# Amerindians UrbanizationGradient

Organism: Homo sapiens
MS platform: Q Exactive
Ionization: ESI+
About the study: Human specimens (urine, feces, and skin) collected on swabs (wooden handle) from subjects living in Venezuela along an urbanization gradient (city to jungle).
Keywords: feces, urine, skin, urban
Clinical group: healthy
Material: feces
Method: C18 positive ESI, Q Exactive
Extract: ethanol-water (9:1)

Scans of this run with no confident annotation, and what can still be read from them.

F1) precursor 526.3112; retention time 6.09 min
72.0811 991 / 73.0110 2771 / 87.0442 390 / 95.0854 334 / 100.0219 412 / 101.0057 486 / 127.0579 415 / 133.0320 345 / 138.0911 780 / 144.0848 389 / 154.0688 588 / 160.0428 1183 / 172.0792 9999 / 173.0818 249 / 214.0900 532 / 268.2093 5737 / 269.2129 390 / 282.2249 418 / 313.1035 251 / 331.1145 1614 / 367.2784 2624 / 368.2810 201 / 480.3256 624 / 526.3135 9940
Low-mass fragments fit 72.0811 C4H10N+. Candidate ion formulas, none certain: C28H49NO4PS+ 0.10.

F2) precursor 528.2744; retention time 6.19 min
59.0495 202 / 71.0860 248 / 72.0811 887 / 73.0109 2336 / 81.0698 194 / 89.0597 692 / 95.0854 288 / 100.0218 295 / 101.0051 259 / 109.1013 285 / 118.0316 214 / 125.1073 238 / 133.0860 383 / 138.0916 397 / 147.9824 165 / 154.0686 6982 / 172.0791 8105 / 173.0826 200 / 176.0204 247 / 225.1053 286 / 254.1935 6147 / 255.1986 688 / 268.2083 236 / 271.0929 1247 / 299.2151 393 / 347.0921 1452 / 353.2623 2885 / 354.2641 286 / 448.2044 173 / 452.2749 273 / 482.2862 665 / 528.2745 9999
Low-mass fragments fit 89.0597 C4H9O2+, 72.0811 C4H10N+.

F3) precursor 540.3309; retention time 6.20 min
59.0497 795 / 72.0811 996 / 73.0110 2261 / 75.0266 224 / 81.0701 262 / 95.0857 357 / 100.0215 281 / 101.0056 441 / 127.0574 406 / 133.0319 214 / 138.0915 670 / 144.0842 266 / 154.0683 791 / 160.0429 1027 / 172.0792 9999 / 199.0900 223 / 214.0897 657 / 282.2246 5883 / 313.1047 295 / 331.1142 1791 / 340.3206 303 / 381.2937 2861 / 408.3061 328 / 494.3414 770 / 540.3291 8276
Low-mass fragments fit 72.0811 C4H10N+, 59.0497 C3H7O+.

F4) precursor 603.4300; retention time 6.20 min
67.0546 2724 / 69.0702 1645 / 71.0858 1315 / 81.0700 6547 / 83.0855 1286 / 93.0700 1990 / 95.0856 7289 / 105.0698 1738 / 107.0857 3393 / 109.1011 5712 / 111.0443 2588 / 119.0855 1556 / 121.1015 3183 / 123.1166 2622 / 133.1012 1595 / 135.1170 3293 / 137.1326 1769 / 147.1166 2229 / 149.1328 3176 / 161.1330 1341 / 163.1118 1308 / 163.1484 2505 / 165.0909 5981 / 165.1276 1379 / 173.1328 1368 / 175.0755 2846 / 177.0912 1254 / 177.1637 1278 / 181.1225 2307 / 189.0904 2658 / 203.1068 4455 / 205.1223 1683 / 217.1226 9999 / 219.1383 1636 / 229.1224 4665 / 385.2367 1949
Low-mass fragments fit 173.1328 C13H17+, 163.1484 C12H19+, 161.1330 C12H17+, 149.1328 C11H17+, 147.1166 C11H15+, 137.1326 C10H17+, 135.1170 C10H15+, 133.1012 C10H13+, 123.1166 C9H15+, 119.0855 C9H11+, 109.1011 C8H13+, 107.0857 C8H11+, 105.0698 C8H9+, 95.0856 C7H11+, 93.0700 C7H9+, 83.0855 C6H11+, 81.0700 C6H9+, 71.0858 C5H11+, 69.0702 C5H9+, 67.0546 C5H7+.

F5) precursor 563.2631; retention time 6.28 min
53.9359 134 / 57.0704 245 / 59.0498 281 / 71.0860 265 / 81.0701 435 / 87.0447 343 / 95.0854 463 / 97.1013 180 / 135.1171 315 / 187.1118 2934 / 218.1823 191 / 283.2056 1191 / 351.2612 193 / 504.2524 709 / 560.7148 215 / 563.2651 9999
Low-mass fragments fit 135.1171 C10H15+, 97.1013 C7H13+, 95.0854 C7H11+, 87.0447 C4H7O2+, 81.0701 C6H9+, 71.0860 C5H11+, 59.0498 C3H7O+, 57.0704 C4H9+. Candidate ion formulas, none certain: C33H39O8+ 0.47.

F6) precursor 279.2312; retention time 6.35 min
55.0547 456 <C4H7+> / 57.0341 387 / 57.0705 901 <C4H9+> / 67.0546 6386 <C5H7+> / 69.0702 1282 <C5H9+> / 81.0701 9189 <C6H9+> / 83.0857 579 <C6H11+> / 87.0440 482 <C4H7O2+> / 93.0701 997 <C7H9+> / 95.0856 9481 <C7H11+> / 96.0886 329 / 105.0700 334 / 107.0857 1420 <C8H11+> / 109.0652 357 / 109.1012 3864 <C8H13+> / 111.0809 465 <C7H11O+> / 119.0856 473 <C9H11+> / 121.1013 1476 / 123.0802 334 / 123.1167 2189 <C9H15+> / 125.0959 329 / 131.0857 469 <C10H11+> / 133.1011 549 <C10H13+> / 135.1171 841 <C10H15+> / 137.1330 1234 <C10H17+> / 145.1019 522 <C11H13+> / 149.0234 9999 / 149.0961 391 / 149.1327 338 / 151.1118 1158 <C10H15O+> / 159.1169 340 / 173.1318 1023 / 191.1430 365 / 209.1548 337 / 219.0571 1365 / 279.2311 3257 <precursor>
Ion formula C18H31O2+; adduct and structure open. (p = 1.00)

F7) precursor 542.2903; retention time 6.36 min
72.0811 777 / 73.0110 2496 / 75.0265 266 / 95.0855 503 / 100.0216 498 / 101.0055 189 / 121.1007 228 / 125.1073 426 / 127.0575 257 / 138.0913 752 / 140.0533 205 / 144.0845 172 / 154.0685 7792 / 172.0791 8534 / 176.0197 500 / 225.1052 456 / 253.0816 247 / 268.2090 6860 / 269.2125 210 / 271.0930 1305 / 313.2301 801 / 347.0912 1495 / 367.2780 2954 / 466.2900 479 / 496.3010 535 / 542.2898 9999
Low-mass fragments fit 95.0855 C7H11+, 72.0811 C4H10N+.

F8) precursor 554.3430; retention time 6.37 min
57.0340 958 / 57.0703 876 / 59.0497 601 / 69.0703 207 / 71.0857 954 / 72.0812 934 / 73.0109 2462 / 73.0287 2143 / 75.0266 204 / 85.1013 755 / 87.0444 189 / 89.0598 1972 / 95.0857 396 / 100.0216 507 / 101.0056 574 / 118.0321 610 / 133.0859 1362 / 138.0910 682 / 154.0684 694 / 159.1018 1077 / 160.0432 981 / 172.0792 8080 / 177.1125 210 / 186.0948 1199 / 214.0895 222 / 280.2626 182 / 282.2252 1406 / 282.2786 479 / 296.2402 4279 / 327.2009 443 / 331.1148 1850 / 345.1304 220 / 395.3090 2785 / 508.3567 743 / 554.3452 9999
Low-mass fragments fit 89.0598 C4H9O2+, 85.1013 C6H13+, 73.0287 C3H5O2+, 72.0812 C4H10N+, 71.0857 C5H11+, 59.0497 C3H7O+, 57.0703 C4H9+, 57.0340 C3H5O+. Commonly read as 89.0598 (polyethylene glycol unit), though other structures fit.

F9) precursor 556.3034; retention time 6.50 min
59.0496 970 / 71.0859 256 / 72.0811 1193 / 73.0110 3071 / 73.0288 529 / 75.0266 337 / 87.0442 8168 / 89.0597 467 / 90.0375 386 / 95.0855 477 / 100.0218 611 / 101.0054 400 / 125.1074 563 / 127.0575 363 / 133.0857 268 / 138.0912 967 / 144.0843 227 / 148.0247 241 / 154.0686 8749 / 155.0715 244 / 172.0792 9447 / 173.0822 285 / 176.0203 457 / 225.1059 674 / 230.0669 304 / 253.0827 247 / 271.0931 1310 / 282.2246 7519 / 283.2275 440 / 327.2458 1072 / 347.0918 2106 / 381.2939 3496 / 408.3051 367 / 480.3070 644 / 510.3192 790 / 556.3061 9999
Low-mass fragments fit 125.1074 C7H13N2+, 95.0855 C7H11+, 87.0442 C4H7O2+, 73.0288 C3H5O2+, 72.0811 C4H10N+, 59.0496 C3H7O+.

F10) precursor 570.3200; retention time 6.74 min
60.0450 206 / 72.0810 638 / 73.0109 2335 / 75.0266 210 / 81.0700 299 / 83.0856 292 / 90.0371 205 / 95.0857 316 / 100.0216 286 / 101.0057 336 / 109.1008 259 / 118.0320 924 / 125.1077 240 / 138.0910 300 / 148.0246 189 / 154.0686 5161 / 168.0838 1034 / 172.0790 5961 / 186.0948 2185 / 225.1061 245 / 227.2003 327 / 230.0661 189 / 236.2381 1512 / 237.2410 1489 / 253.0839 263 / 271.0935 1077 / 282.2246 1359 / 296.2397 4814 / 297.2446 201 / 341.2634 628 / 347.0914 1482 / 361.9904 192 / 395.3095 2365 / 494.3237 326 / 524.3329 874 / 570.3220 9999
Low-mass fragments fit 95.0857 C7H11+, 81.0700 C6H9+, 72.0810 C4H10N+.

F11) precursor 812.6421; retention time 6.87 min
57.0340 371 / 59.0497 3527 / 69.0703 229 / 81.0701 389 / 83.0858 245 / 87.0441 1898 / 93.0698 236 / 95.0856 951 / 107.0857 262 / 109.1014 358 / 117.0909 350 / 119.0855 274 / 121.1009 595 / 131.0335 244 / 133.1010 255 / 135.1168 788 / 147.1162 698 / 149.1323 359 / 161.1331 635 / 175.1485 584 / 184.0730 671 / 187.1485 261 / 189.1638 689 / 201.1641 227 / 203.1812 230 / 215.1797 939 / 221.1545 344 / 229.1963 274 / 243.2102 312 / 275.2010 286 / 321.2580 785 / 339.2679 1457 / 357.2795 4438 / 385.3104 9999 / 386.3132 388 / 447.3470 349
Low-mass fragments fit 161.1331 C12H17+, 147.1162 C11H15+, 135.1168 C10H15+, 95.0856 C7H11+, 87.0441 C4H7O2+, 59.0497 C3H7O+.

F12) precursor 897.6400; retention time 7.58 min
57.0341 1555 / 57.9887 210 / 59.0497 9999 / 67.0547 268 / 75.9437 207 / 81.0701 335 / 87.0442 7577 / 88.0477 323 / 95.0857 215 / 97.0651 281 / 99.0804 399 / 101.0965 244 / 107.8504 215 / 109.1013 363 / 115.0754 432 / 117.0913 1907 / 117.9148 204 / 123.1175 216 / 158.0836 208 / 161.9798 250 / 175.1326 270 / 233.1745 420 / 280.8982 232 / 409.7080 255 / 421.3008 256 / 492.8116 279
Low-mass fragments fit 117.0913 C6H13O2+, 87.0442 C4H7O2+, 59.0497 C3H7O+, 57.0341 C3H5O+.

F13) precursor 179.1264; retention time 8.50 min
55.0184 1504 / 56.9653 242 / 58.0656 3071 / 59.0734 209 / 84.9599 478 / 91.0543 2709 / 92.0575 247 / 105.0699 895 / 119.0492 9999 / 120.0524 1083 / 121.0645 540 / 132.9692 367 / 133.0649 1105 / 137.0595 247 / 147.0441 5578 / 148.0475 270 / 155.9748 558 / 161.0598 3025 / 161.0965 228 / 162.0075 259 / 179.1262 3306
Ion formula C11H16NO+; adduct and structure open. What was isolated is the M+1 isotope of that ion. (p = 0.97)

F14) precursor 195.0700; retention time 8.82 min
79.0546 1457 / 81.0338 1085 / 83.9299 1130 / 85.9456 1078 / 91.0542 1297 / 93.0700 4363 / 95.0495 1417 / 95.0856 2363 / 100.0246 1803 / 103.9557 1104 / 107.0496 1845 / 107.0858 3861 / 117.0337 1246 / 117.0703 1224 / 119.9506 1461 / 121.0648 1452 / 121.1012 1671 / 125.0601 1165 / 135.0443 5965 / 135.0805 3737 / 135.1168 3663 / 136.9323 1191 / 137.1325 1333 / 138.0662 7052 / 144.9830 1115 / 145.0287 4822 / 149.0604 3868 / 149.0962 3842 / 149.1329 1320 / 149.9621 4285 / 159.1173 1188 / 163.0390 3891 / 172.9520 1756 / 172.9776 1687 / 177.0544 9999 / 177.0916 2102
Low-mass fragments fit 117.0703 C9H9+, 107.0858 C8H11+, 93.0700 C7H9+, 91.0542 C7H7+, 79.0546 C6H7+.
